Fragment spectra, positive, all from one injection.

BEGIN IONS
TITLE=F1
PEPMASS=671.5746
671.5746 999 precursor
370.3553 321
369.3517 213
244.2140 17
369.1870 15
303.2284 13 C18H32NaO2+
288.2761 13
147.1153 11
135.1158 9
215.1824 8
189.1661 8
175.1469 7
161.1362 7
257.2245 7
END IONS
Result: Tentatively the lipid CE 18:2 (C45H76O2, [M+Na]+). Estimated probability 0.53. Retention 11.3 min.

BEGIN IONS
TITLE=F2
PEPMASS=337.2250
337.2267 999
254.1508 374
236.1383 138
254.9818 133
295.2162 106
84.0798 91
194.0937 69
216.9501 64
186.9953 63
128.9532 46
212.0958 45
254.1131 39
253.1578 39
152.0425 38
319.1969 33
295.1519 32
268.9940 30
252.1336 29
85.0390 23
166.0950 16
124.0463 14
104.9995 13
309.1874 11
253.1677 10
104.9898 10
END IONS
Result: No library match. Formula: undetermined. Losses from the precursor: C2H2O to 295.2162. Small ions: 85.0390 C3H5N2O+, 84.0798 C5H10N+. Retention 12.9 min.

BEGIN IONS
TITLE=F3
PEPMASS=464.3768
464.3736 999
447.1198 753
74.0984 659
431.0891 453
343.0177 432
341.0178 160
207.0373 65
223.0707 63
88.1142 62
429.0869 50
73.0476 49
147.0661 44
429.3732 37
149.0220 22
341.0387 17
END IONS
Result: Best ion formula, uncertain: C28H50NO4+. A better scan would help confirm this. Much of the strong signal is not assigned to this ion. Retention 13.1 min.

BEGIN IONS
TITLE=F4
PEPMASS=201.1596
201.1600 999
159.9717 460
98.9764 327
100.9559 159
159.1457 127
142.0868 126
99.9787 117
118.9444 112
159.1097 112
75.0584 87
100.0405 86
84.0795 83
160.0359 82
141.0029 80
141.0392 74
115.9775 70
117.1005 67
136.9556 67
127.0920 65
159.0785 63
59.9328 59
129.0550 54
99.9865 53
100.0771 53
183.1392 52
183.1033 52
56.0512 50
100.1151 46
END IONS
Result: Best ion formula, uncertain: C10H21N2O2+. This spectrum alone may not be enough to confirm it. Retention 13.4 min.

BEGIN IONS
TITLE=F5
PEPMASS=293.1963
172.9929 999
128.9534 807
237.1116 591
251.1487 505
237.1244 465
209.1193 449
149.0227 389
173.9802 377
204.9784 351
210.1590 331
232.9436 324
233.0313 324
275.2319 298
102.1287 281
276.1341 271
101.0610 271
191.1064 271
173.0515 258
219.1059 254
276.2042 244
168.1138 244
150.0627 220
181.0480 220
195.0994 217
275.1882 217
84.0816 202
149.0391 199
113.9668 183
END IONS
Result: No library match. Formula: undetermined. Losses from the precursor: C3H6 to 251.1487. Small ions: 102.1287 C6H16N+, 84.0816 C5H10N+. Retention 13.5 min.

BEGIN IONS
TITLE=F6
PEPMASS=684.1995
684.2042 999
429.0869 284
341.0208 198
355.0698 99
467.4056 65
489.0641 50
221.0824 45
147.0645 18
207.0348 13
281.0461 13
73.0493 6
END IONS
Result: Likely siloxane background ion. Estimated probability 0.95. Retention 14.3 min.

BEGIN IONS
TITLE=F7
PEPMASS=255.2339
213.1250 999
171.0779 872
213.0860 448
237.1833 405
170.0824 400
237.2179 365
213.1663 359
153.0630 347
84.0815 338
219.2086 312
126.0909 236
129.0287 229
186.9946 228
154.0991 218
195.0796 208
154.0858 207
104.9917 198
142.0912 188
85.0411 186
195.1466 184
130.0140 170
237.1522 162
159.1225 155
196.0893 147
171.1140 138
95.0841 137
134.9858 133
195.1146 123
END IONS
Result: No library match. Formula: undetermined. Retention 15.2 min.

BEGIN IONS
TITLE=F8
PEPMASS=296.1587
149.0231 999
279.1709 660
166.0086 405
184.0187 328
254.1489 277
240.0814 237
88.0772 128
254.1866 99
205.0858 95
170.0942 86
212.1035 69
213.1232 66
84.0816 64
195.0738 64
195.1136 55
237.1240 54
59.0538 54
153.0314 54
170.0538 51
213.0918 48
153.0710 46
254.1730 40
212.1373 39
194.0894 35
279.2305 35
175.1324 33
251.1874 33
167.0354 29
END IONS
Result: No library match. Formula: undetermined. Losses from the precursor: C2H2O to 254.1489. Small ions: 84.0816 C5H10N+. Retention 15.6 min.

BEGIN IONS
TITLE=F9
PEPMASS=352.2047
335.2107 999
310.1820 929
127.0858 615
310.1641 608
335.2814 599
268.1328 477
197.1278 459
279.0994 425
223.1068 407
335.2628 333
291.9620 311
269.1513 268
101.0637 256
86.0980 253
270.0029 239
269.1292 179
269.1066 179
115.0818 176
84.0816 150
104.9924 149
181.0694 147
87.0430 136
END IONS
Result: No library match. Formula: undetermined. Small ions: 87.0430 C4H7O2+, 84.0816 C5H10N+. Retention 15.6 min.

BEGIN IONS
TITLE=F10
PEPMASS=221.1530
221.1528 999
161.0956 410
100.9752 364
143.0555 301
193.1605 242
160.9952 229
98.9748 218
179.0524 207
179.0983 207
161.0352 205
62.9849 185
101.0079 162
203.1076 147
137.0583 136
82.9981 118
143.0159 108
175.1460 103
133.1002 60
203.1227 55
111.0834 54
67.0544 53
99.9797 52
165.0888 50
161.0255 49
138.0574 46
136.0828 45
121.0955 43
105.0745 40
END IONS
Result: Best ion formula, uncertain: C14H21O2+. Retention 16.1 min.

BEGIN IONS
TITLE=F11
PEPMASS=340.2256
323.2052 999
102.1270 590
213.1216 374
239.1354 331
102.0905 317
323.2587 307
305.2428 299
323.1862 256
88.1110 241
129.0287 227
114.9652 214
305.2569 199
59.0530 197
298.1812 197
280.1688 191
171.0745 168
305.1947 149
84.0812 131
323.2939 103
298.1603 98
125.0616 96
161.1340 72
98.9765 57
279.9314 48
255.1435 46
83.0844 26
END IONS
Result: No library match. Formula: undetermined. Small ions: 102.1270 C6H16N+, 88.1110 C5H14N+, 84.0812 C5H10N+. Retention 16.2 min.

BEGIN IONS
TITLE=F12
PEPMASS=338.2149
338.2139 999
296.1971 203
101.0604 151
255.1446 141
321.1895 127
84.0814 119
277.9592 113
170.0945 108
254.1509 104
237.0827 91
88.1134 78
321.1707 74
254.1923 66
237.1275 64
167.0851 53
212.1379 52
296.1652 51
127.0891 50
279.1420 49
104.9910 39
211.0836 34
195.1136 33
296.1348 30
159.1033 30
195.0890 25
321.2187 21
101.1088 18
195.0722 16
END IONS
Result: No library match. Formula: undetermined. Losses from the precursor: NH3 to 321.1895, C3H9N to 279.1420. Small ions: 101.0604 C5H9O2+, 84.0814 C5H10N+. Retention 17.1 min.

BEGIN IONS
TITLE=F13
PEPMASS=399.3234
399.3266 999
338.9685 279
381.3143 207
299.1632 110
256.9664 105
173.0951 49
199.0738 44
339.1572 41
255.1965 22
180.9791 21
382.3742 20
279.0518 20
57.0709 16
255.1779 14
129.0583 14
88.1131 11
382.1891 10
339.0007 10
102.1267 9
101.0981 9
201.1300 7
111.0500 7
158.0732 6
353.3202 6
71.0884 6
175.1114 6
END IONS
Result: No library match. Formula: undetermined. Losses from the precursor: H2O to 381.3143. Small ions: 57.0709 C4H9+. Retention 17.2 min.

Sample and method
Sample origin: Homo sapiens
Study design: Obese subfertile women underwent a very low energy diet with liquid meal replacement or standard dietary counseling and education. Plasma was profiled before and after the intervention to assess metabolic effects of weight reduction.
Material: plasma
Title: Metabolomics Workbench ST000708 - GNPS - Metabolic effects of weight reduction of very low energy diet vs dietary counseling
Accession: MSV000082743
